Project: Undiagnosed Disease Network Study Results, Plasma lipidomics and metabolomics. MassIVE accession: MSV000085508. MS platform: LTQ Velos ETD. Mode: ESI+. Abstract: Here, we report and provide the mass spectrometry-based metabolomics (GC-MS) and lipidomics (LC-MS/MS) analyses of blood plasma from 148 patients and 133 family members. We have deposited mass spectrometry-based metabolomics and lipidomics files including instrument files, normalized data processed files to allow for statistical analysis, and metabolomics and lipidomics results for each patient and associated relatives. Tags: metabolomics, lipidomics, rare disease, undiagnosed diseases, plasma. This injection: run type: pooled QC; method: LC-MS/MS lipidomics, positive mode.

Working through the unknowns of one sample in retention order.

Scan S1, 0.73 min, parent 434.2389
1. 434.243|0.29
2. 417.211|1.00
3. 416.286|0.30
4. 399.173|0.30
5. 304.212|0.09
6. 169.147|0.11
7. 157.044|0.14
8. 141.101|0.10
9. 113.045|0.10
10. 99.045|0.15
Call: Ion formula probably C20H36NO9+. This scan alone may not settle the call.
Peaks: 99.045 C5H7O2+; 304.212 C15H30NO5+; 417.211 C20H33O9+ loss of NH3; 434.243 precursor

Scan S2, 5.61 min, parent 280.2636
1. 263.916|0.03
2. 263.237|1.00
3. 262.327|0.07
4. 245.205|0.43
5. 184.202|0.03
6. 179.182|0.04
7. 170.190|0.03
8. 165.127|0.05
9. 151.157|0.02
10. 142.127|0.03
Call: Ion formula C18H34NO+; adduct and structure open. This scan alone may not settle the call.
Peaks: 165.127 C11H17O+; 263.237 C18H31O+ loss of NH3

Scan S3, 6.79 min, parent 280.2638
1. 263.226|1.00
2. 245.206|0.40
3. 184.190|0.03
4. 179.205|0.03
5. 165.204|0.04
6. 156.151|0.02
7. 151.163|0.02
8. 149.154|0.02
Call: Ion formula C18H34NO+; adduct and structure open. This scan alone may not settle the call.

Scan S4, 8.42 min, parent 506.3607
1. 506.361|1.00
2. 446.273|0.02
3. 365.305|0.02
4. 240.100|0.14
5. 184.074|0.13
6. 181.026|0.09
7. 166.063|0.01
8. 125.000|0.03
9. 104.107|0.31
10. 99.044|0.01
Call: C26H53NO6P+; most likely C26H52NO6P as [M+H]+. No structure assigned.
Peaks: 99.044 C5H7O2+; 104.107 C5H14NO+; 125.000 C2H6O4P+; 181.026 C5H10O5P+; 184.074 C5H15NO4P+; 240.100 C8H19NO5P+; 365.305 C23H41O3+; 506.361 precursor

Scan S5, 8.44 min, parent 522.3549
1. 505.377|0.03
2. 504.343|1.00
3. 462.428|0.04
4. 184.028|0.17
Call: Ion formula C26H53NO7P+; adduct and structure open. Likely class: Glycerophospholipids. This scan alone may not settle the call.
Peaks: 184.028 C8H9O3P+•; 504.343 C26H51NO6P+ loss of H2O

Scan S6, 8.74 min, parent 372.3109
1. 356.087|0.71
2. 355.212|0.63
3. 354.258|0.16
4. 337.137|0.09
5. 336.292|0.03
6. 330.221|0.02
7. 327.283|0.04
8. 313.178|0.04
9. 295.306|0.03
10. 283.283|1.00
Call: Ion formula probably C21H42NO4+.

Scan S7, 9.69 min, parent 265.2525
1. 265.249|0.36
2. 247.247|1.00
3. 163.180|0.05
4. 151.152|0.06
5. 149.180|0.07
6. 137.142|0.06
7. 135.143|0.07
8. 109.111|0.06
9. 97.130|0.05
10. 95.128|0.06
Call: Ion formula C18H33O+; adduct and structure open. This scan alone may not settle the call. Much of the strong signal is not assigned to this ion.

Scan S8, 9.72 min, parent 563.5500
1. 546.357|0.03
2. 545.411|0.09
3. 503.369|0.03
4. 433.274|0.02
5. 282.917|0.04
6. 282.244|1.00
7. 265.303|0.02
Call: Ion formula probably C36H71N2O2+. This scan alone may not settle the call.
Peaks: 282.244 C17H32NO2+
